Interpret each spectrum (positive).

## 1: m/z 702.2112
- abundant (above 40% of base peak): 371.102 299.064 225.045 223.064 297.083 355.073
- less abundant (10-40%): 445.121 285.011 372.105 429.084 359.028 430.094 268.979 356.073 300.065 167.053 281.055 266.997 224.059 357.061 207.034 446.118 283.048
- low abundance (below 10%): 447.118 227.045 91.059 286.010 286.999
Likely siloxane background ion. Elutes at 7.9 min.

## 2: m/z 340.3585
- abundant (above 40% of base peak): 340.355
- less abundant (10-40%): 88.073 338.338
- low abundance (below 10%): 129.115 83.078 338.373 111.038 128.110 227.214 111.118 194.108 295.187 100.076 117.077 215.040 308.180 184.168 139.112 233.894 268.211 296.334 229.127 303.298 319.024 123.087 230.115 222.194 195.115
Ion formula probably C22H46NO+. A better scan would help confirm this. Elutes at 8.0 min.

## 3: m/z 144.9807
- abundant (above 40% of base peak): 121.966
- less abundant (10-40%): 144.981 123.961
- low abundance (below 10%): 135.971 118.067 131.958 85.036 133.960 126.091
Likely inorganic or metal-containing ion. Elutes at 8.1 min.

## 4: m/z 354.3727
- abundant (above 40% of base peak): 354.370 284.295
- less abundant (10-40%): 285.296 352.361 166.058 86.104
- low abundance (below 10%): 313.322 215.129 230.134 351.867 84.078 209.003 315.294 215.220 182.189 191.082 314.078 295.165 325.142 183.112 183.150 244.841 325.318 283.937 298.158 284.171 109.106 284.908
Ion formula probably C23H48NO+. Elutes at 8.2 min.

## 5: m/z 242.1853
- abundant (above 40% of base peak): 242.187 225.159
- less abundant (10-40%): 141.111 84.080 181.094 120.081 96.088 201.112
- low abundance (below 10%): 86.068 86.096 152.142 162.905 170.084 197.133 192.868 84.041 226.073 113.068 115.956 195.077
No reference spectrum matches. No formula scored well. Mass differences fit NH3 to 225.159. Small ions: 152.142 C10H18N+, 86.096 C5H12N+, 84.080 C5H10N+. Commonly read as 86.096 (leucine or isoleucine immonium), 84.080 (lysine or pipecolate immonium), though other structures fit. Elutes at 8.3 min.

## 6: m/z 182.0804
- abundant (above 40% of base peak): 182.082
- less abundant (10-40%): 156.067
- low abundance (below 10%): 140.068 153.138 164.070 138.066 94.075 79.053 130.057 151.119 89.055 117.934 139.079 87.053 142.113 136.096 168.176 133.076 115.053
Ion formula probably C9H12NO3+. A better scan would help confirm this. Elutes at 8.3 min.

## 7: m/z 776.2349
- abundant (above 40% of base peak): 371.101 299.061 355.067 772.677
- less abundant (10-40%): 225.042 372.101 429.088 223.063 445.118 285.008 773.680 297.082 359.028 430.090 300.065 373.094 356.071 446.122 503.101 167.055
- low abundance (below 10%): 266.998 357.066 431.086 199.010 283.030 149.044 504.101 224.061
Likely siloxane background ion. A better scan would help confirm this. Elutes at 8.4 min.

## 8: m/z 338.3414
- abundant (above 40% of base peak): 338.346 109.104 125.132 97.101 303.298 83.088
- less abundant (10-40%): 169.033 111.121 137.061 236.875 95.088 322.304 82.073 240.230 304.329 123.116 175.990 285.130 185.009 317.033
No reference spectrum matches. No formula scored well. Small ions: 125.132 C9H17+, 123.116 C9H15+, 97.101 C7H13+. Elutes at 8.4 min.

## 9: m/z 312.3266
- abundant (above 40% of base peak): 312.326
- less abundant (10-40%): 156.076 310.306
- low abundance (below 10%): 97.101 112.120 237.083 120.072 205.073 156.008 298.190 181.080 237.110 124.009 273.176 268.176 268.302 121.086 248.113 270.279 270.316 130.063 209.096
Ion formula probably C20H42NO+. A better scan would help confirm this. Elutes at 8.4 min.

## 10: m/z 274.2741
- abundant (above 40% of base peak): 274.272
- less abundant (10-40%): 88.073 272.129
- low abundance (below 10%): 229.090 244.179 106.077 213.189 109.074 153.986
Ion formula probably C16H36NO2+. Elutes at 8.5 min.

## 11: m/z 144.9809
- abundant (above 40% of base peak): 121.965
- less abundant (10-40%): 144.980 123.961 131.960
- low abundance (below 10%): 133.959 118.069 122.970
Likely inorganic or metal-containing ion. Elutes at 8.7 min.

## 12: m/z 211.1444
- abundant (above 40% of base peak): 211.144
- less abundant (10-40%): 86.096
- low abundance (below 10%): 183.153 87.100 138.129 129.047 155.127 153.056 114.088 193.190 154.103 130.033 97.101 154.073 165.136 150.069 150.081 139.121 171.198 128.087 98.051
Ion formula C11H19N2O2+; adduct and structure open. Elutes at 8.7 min.

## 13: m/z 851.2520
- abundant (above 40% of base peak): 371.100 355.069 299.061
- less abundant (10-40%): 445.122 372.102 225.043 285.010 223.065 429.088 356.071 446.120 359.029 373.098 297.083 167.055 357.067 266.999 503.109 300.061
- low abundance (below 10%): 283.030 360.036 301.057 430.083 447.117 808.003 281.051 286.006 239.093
Likely siloxane background ion. Elutes at 8.8 min.

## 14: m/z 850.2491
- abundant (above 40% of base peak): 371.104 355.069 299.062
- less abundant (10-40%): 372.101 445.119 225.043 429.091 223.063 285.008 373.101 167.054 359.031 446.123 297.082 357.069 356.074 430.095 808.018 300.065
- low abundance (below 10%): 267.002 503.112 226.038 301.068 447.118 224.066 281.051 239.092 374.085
Likely siloxane background ion. Elutes at 8.8 min.

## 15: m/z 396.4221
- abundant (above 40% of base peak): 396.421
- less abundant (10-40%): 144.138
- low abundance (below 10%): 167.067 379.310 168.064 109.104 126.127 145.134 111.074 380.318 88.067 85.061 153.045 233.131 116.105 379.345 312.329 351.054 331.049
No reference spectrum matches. No formula scored well. Small ions: 144.138 C8H18NO+, 126.127 C8H16N+. Elutes at 8.9 min.

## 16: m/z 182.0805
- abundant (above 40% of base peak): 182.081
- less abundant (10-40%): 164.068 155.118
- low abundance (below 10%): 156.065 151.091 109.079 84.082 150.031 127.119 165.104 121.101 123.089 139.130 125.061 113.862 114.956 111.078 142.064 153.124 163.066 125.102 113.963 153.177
Ion formula probably C9H12NO3+. A better scan would help confirm this. Elutes at 8.9 min.

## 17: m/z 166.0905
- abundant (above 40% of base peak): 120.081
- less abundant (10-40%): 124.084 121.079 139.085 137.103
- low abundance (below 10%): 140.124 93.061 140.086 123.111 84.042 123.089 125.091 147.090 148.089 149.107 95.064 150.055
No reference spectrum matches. No formula scored well. Elutes at 8.9 min.

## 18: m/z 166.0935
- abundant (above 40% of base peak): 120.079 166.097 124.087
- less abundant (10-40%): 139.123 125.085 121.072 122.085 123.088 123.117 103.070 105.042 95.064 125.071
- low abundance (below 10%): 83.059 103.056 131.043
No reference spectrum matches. No formula scored well. Mass differences fit HNCO to 123.088, CH3NO to 121.072. Elutes at 9.0 min.

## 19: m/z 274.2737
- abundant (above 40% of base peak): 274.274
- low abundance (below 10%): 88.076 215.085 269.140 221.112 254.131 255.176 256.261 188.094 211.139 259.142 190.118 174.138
Ion formula C16H36NO2+; adduct and structure open. Elutes at 9.0 min.

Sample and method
Mass spectrometer: maXis 4G
Run type: blank
Data set: AMG Bloom Attack
